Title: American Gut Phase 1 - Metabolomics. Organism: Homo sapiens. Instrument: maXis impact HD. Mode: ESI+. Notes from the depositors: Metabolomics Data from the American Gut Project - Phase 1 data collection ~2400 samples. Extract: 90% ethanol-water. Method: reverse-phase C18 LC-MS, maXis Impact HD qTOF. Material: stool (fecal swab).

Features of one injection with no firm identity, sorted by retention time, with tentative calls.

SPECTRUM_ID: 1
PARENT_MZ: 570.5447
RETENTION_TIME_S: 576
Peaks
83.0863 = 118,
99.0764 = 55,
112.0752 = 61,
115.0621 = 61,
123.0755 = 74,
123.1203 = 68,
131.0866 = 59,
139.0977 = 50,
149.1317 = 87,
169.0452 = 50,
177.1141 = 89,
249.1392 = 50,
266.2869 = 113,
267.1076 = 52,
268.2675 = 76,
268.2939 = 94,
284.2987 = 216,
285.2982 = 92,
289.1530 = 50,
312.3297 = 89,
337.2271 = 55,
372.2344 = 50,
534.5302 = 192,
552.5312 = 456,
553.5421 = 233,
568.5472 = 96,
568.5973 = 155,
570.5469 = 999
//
Losses from the precursor: H2O to 552.5312. Probably Cer 35:0;O3, C35H71NO4, as [M+H]+.

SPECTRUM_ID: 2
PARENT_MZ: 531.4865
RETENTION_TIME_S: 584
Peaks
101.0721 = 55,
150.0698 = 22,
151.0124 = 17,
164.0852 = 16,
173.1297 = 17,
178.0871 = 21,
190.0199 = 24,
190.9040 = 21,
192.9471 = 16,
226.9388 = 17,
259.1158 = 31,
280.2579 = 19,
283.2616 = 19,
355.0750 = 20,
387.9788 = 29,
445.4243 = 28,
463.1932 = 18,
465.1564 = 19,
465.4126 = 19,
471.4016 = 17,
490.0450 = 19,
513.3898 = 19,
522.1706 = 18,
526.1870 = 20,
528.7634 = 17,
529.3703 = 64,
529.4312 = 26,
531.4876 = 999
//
Best ion formula, uncertain: C32H64N2NaO2+. Another ion of the same compound would help confirm this.

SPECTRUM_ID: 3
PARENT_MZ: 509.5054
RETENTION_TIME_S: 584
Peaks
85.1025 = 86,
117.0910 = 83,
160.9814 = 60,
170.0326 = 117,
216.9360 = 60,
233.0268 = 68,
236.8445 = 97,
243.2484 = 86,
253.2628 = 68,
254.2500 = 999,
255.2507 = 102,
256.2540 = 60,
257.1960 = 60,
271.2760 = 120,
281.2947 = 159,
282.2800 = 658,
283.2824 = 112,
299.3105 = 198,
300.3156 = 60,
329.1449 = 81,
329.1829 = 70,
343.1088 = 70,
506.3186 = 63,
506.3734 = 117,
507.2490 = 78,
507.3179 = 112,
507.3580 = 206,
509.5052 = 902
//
Best ion formula, uncertain: C32H65N2O2+. This scan alone may not settle the call.

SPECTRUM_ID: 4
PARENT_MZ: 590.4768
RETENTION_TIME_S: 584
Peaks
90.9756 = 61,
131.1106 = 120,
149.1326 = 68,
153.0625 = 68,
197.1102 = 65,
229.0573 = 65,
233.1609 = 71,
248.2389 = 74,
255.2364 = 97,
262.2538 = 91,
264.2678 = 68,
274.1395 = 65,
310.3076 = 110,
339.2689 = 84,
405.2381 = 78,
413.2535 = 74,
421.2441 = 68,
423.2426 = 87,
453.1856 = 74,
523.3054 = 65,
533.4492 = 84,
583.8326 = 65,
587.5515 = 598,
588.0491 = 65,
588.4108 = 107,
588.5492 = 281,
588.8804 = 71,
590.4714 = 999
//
Best ion formula, uncertain: C34H65NNaO5+. Another ion of the same compound would help confirm this.

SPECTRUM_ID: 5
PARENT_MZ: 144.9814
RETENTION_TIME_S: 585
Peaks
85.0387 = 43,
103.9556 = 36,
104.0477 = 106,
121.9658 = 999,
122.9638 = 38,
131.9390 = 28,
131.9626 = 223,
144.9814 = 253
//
Best ion formula, uncertain: C2H7ClO3P+. This scan alone may not settle the call. Much of the strong signal is not assigned to this ion.

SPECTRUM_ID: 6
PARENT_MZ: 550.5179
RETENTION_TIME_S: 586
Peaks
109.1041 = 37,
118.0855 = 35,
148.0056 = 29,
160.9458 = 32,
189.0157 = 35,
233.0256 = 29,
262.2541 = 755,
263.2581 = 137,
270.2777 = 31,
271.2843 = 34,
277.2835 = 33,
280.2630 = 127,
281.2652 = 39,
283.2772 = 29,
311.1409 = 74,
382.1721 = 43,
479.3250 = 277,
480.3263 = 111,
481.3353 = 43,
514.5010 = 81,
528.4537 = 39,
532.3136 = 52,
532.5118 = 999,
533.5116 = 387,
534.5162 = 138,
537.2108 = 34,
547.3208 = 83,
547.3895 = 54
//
Composition C35H68NO3+; not identified further.

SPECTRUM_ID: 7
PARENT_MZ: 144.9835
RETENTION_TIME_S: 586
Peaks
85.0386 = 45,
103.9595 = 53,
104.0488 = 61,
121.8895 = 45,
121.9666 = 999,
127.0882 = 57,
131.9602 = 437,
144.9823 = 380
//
Best ion formula, uncertain: C5H2N2NaS+. This scan alone may not settle the call. Much of the strong signal is not assigned to this ion.

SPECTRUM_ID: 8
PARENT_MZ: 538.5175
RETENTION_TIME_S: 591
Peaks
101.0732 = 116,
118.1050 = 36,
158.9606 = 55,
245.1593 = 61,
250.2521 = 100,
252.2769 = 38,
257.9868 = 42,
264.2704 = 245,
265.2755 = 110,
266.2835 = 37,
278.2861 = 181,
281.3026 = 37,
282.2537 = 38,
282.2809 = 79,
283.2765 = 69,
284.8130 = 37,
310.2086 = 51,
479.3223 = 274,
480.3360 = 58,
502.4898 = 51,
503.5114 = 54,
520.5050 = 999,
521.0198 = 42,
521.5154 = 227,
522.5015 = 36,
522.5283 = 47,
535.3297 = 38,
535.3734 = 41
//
Losses from the precursor: H2O to 520.5050. C34H68NO3+; most likely C34H67NO3 as [M+H]+. No structure assigned.

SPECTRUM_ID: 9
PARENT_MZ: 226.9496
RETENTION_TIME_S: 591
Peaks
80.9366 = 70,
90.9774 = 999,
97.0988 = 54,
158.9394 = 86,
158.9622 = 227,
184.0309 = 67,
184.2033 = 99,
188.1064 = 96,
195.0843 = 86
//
Likely inorganic or metal-containing ion. This scan alone may not settle the call.

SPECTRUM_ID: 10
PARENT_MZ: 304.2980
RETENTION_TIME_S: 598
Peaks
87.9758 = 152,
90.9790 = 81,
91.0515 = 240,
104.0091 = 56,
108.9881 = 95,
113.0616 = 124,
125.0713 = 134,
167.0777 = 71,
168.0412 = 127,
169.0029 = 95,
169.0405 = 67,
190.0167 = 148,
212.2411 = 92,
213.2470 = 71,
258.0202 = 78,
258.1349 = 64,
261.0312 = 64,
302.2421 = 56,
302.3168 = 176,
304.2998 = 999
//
Best ion formula, uncertain: C21H38N+. This scan alone may not settle the call.

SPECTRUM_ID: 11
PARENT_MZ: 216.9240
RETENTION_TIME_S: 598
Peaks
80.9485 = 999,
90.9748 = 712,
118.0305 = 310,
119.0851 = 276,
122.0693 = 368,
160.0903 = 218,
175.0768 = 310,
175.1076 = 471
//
Reads as salt cluster ion (C2O2ClF3Na3+). This scan alone may not settle the call.

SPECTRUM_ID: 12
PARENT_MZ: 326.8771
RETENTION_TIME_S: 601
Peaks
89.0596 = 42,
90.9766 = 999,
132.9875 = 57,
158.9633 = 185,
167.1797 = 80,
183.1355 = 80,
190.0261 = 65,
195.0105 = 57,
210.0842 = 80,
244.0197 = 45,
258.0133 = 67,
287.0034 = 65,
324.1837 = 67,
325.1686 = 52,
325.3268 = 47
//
Reads as salt cluster ion (C2H6O6Cl2Na4K+).

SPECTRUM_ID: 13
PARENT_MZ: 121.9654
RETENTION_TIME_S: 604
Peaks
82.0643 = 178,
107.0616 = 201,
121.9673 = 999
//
Likely inorganic or metal-containing ion. This scan alone may not settle the call.

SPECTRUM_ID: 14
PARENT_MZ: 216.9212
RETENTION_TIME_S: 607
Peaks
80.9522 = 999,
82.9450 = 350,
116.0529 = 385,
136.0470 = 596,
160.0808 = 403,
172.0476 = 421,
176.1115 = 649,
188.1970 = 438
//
Reads as salt cluster ion (C2O2ClF3Na3+). This scan alone may not settle the call.

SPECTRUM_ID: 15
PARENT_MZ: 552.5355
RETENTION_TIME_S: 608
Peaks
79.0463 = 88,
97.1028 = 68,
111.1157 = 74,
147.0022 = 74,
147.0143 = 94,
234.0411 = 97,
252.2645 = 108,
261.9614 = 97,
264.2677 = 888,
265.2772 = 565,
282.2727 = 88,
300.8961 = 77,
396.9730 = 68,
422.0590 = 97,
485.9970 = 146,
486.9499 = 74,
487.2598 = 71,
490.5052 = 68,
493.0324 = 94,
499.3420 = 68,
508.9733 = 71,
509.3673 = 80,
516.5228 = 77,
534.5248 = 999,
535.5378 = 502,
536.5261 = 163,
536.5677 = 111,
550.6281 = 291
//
Losses from the precursor: H2O to 534.5248. C35H70NO3+; most likely C35H69NO3 as [M+H]+. No structure assigned.

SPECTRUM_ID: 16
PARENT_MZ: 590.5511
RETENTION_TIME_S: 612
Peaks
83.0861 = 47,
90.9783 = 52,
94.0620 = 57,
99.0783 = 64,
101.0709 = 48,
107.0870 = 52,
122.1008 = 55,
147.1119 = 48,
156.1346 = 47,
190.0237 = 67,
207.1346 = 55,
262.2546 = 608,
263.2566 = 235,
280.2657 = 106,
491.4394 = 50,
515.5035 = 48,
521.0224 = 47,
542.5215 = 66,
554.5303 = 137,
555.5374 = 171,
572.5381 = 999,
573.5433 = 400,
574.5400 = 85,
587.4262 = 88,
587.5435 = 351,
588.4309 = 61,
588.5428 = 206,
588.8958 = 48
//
Losses from the precursor: H2O to 572.5381, 2 H2O to 554.5303. Tentatively the lipid Cer 38:3;O2 (C38H71NO3, [M+H]+).

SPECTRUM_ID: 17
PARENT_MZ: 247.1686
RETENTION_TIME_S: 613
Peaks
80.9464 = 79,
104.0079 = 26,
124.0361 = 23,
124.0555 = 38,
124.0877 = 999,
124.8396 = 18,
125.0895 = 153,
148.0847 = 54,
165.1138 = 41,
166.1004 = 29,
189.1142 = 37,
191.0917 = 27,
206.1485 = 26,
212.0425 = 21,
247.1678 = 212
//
Best ion formula, uncertain: C16H23O2+. This scan alone may not settle the call.

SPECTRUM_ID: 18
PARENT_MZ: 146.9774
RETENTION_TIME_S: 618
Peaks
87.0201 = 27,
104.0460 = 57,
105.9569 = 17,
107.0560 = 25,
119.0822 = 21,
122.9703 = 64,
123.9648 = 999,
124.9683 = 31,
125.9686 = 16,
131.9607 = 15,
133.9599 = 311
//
Likely inorganic or metal-containing ion.

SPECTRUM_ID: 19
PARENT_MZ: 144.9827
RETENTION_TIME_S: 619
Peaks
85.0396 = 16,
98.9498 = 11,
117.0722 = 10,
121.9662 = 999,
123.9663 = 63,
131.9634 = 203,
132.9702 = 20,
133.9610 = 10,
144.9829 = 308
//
Likely inorganic or metal-containing ion.
